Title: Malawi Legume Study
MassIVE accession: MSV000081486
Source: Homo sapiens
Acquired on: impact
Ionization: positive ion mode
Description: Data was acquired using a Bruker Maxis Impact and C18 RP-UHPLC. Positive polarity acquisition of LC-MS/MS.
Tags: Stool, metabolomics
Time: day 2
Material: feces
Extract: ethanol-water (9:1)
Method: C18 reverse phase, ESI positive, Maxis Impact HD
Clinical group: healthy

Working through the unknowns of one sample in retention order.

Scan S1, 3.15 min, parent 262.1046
{86.099|0.13 133.105|0.10 152.976|0.08 156.080|0.07(C11H10N+) 173.087|0.07 216.101|1.00(C13H14NO2+ loss of CH2O2) 217.099|0.22 239.943|0.09 241.008|0.08 249.064|0.12}
Assignment: Ion formula probably C14H16NO4+. This scan alone may not settle the call.

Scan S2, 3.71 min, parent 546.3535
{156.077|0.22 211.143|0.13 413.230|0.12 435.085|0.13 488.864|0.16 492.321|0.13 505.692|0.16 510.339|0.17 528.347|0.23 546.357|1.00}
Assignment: The ion is C30H48N3O6+. This scan alone may not settle the call.

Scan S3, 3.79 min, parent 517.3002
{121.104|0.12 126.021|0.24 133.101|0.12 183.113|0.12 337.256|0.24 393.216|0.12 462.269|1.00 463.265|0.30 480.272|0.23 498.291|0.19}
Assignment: Ranked ion formulas (unconfirmed): C27H41N4O6+ (score 0.14, explains 82%).

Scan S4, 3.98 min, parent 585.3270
{159.116|0.19(C12H15+) 173.135|0.12 355.261|0.88(C24H35O2+) 356.266|0.20 373.272|1.00(C24H37O3+) 375.275|0.12 391.280|0.21(C24H39O4+) 409.293|0.30(C24H41O5+) 411.218|0.13(C18H35O10+) 545.221|0.17}
Assignment: Ion formula probably C30H49O11+. Likely class: Steroids and steroid derivatives.

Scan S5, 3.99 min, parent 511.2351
{140.069|0.22 157.102|0.14(C12H13+) 281.225|0.25 282.217|0.13 299.236|0.45 317.250|0.23 413.265|1.00(C24H38NaO4+ loss of H2O4S) 414.271|0.55 431.278|0.31(C24H40NaO5+ loss of SO3) 432.281|0.24}
Assignment: Likely formula C24H40O8S ([M+Na]+, ion C24H40NaO8S+). This scan alone may not settle the call.

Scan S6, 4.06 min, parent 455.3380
{145.100|0.14(C11H13+) 185.129|0.15 213.165|0.21(C16H21+) 299.116|0.13 355.259|0.14(C24H35O2+) 368.333|0.13 401.304|1.00(C26H41O3+ loss of 3 H2O) 402.305|0.22 419.316|0.37(C26H43O4+ loss of 2 H2O) 453.230|0.13}
Assignment: Ion formula probably C26H47O6+. This scan alone may not settle the call.
Candidates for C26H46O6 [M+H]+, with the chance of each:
  27-Norcholestanehexol, CC(CCC(O)C(O)CO)C1CCC2C3C(O)CC4CC(O)CCC4(C)C3CC(O)C12C, p=0.15
  not listed, p=0.85

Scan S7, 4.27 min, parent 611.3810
{301.155|0.31(C22H21O+) 381.302|0.41(C23H41O4+) 382.316|0.37 399.330|0.37 414.298|1.00 415.310|0.38 432.305|0.73 557.341|0.34(C33H49O7+ loss of 3 H2O) 575.358|0.29(C33H51O8+ loss of 2 H2O) 576.361|0.32}
Assignment: The ion is C33H55O10+. This scan alone may not settle the call.

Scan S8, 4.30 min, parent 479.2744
{123.052|0.20 255.093|0.41(C18H11N2+) 286.218|0.37(C19H28NO+) 330.204|0.34(C20H28NO3+) 347.232|0.36(C20H31N2O3+) 418.259|0.89(C24H36NO5+ loss of CH3NO2) 419.264|0.16 462.249|0.60(C25H36NO7+ loss of NH3) 463.252|0.18 479.273|1.00(precursor)}
Assignment: Ion formula probably C25H39N2O7+.

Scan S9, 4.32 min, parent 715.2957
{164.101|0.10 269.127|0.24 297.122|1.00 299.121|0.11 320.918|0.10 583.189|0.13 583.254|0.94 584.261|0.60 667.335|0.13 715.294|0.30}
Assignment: Likely formula C38H42N4O10 ([M+H]+, ion C38H43N4O10+). This scan alone may not settle the call.

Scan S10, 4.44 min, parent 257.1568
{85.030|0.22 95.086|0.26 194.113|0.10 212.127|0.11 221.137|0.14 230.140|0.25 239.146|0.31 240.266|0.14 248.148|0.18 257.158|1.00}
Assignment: Mass differences fit H2O to 239.146, 2 H2O to 221.137. Small ions: 95.086 C7H11+, 85.030 C4H5O2+.

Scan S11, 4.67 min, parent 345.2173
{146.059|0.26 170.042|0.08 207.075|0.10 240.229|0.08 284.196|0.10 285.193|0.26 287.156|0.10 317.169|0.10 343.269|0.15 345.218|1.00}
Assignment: The ion is C20H29N2O3+. This scan alone may not settle the call.

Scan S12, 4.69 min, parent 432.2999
{97.067|0.08 136.061|1.00(C5H6N5+) 137.046|0.09(C5H5N4O+) 137.065|0.11 162.118|0.08 346.911|0.08 410.031|0.09 418.998|0.08 430.313|0.22 432.299|0.58(precursor)}
Assignment: Ion formula probably C23H38N5O3+. This scan alone may not settle the call.
Candidates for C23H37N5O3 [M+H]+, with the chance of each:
  O=C(O)CCCCCCCCCCCCCCCCC(=O)Nc1ncnc2nc[nH]c12 (in silico), p=0.10
  10-(6-aminopurin-9-yl)-8-oxooctadecanoic acid, CCCCCCCCC(CC(=O)CCCCCCC(=O)O)n1cnc2c(N)ncnc21, p=0.04
  not listed, p=0.86

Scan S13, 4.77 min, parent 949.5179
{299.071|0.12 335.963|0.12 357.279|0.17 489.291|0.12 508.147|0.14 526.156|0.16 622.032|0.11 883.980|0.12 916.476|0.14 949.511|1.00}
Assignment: Ion formula probably C48H78NaO17+. This scan alone may not settle the call.

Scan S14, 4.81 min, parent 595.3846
{123.122|0.13 127.113|0.26(C8H15O+) 147.120|0.15 149.136|0.12 175.144|0.11 201.161|0.12 365.319|0.39(C27H41+) 383.330|1.00(C27H43O+) 384.332|0.55 401.347|0.27}
Assignment: Ion formula probably C33H55O9+.

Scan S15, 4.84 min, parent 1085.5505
{163.059|0.29(C6H11O5+) 165.129|0.14 201.162|0.16(C15H21+) 405.338|0.13(C26H45O3+) 423.359|1.00(C30H47O+) 424.357|0.33 567.404|0.40 569.404|0.16 622.026|0.19 1085.556|0.22(precursor)}
Assignment: Ion formula probably C54H85O22+.
Candidates, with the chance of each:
  CC1=C(O)C(=O)CC(OC2CC(C)(C)CC3C4=CCC5C6(C)CCC(OC7OC(C(=O)O)C(O)C(O)C7OC7OC(CO)C(O)C(O)C7OC7OC(CO)C(O)C(O)C7O)C(C)(CO)C6CCC5(C)C4(C)CCC23C)O1 as [M+H]+, p=0.23
  CC1OC(OC2C(OC3C(OC4CCC5(C)C(CCC6(C)C5CC=C5C7CC(C)(C)CCC7(C(=O)OC7OC(CO)C(O)C(O)C7O)CCC56C)C4(C)C)OC(C(=O)O)C(O)C3O)OC(CO)C(O)C2O)C(O)C(O)C1O as [M+H-H2O]+, p=0.06
  CC1=C(O)C(=O)CC(OC23CCC(C)(C)CC2C2=CCC4C5(C)CCC(OC6OC(C(=O)O)C(O)C(O)C6OC6OC(CO)C(O)C(O)C6OC6OC(CO)C(O)C(O)C6O)C(C)(CO)C5CCC4(C)C2(C)CC3C)O1 as [M+H]+, p=0.06
  Aesculioside IIj, CC=C(C)C(=O)OC1C(OC(C)=O)C2(CO)C(O)CC3(C)C(=CCC4C5(C)CCC(OC6OC(C(=O)O)C(O)C(OC7OC(CO)C(O)C7O)C6OC6OC(CO)C(O)C(O)C6O)C(C)(C)C5CCC43C)C2CC1(C)C as [M+H]+, p=0.06
  not listed, p=0.59

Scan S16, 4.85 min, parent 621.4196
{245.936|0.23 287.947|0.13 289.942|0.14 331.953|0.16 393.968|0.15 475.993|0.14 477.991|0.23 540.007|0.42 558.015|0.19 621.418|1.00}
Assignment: The ion is C30H62NaO11+. Another ion of the same compound would help confirm this. Much of the strong signal is not assigned to this ion.

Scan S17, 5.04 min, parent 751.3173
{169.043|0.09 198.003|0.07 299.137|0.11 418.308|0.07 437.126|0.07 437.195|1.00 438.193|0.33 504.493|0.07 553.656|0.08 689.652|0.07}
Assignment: Ranked ion formulas (unconfirmed): C39H51N4O7S2+ (score 0.18, explains 64%).

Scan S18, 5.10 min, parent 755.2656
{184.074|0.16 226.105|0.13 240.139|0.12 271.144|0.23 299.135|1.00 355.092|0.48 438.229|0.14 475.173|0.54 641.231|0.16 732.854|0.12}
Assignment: Ranked ion formulas (unconfirmed): C28H48N2NaO20+ (score 0.11, explains 77%).

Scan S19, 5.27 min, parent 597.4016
{141.017|0.41(C6H5O4+) 149.132|0.14(C11H17+) 159.026|0.14 189.171|0.14 255.212|0.30(C19H27+) 285.248|0.16 367.333|1.00(C27H43+) 368.330|0.23 385.343|0.56(C27H45O+) 386.351|0.37}
Assignment: Ion formula probably C33H57O9+. This scan alone may not settle the call.

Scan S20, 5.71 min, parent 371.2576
{85.029|1.00(C4H5O2+) 144.103|0.14 147.082|0.08(C10H11O+) 177.132|0.08 263.877|0.08 280.081|0.11 313.237|0.29 314.245|0.08 329.750|0.08 371.259|0.32(precursor)}
Assignment: Ion formula probably C24H35O3+. This scan alone may not settle the call.

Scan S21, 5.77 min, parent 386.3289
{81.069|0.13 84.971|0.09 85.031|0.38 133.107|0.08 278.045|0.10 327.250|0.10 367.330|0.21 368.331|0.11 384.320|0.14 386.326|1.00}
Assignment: Ion formula probably C22H44NO4+. This scan alone may not settle the call.

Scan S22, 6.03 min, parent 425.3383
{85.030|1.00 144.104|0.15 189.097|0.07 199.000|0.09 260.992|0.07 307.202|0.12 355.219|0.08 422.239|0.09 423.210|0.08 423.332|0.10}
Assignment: Small ions: 85.030 C4H5O2+.

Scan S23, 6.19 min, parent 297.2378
{81.072|0.09 107.087|0.12 139.108|0.10 184.072|0.08 243.208|0.09(C18H27+ loss of 3 H2O) 244.016|0.08 250.940|0.09 251.238|0.12(C17H31O+ loss of CH2O2) 279.231|1.00(C18H31O2+ loss of H2O) 280.239|0.28}
Assignment: The ion is C18H33O3+. This scan alone may not settle the call.

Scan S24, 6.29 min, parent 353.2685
{79.059|0.23 81.072|0.28 109.103|0.18(C8H13+) 121.102|0.20(C9H13+) 123.116|0.28(C9H15+) 163.149|0.22(C12H19+) 187.148|0.17(C14H19+) 233.226|0.18(C17H29+) 261.222|1.00(C18H29O+ loss of C3H8O3) 353.265|0.50(precursor)}
Assignment: A weak lead: MG 18:3, C21H36O4, [M+H]+.

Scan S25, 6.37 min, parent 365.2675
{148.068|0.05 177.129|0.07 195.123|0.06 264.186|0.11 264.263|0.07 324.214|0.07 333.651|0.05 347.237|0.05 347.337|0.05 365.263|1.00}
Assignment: Ion formula probably C20H38NaO4+. Another ion of the same compound would help confirm this.

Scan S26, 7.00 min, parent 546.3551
{86.098|0.15(C5H12N+) 91.965|0.12 104.108|0.42(C5H14NO+) 164.990|0.19 325.132|0.11 341.303|0.14(C21H41O3+) 368.205|0.12 487.273|0.71(C23H45NaO7P+ loss of C3H9N) 488.276|0.22 546.356|1.00(precursor)}
Assignment: A weak lead: LPC 18:0, C26H54NO7P, [M+Na]+.

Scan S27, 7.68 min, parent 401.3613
{81.071|0.07(C6H9+) 95.089|0.05 109.101|1.00(C8H13+) 110.106|0.17 127.111|0.15(C8H15O+) 341.202|0.06 365.339|0.14(C24H45O2+ loss of 2 H2O) 383.345|0.06 399.328|0.05 401.356|0.05}
Assignment: Ion formula probably C24H49O4+. Another ion of the same compound would help confirm this.

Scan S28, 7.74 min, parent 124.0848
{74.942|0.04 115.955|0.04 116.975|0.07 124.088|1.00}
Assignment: Ion formula probably C6H10N3+. This scan alone may not settle the call.

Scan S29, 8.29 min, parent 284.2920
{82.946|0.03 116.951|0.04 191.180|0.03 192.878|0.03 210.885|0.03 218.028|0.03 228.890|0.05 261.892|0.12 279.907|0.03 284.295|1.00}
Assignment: Ion formula probably C18H38NO+. This scan alone may not settle the call.

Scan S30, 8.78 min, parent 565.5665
{226.951|0.23 281.288|0.13 282.281|0.49(C18H36NO+) 299.306|0.38(C18H39N2O+) 309.323|0.14(C20H41N2+) 310.309|1.00(C20H40NO+) 311.315|0.33 327.335|0.11(C20H43N2O+) 563.381|0.24 565.561|0.99(precursor)}
Assignment: [M+H]+ of C36H72N2O2; a weak lead is N-[2-(hexadecanoylamino)ethyl]octadecanamide, CCCCCCCCCCCCCCCCCC(=O)NCCNC(=O)CCCCCCCCCCCCCCC or something close to it. This scan alone may not settle the call.
Candidates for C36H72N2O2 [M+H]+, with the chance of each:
  N-[2-(hexadecanoylamino)ethyl]octadecanamide, CCCCCCCCCCCCCCCCCC(=O)NCCNC(=O)CCCCCCCCCCCCCCC, p=0.68
  not listed, p=0.32

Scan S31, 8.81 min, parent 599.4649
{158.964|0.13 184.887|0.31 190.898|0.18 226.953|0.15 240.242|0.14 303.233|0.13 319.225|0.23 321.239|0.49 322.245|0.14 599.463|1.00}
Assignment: Ion formula probably C38H63O5+. This scan alone may not settle the call.

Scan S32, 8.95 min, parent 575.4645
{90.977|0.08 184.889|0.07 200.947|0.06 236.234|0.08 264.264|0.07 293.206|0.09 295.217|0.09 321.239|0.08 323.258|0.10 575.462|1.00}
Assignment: Ion formula probably C36H63O5+. This scan alone may not settle the call.

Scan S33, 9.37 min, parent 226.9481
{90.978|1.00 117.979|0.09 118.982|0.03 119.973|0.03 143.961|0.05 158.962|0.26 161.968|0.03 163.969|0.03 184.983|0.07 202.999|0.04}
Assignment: Reads as inorganic or metal-containing ion.

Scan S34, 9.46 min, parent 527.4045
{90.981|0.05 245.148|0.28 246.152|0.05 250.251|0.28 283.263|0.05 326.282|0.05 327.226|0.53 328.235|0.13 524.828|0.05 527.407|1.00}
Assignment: Ranked ion formulas (unconfirmed): C29H55N2O6+ (score 0.16, explains 59%).
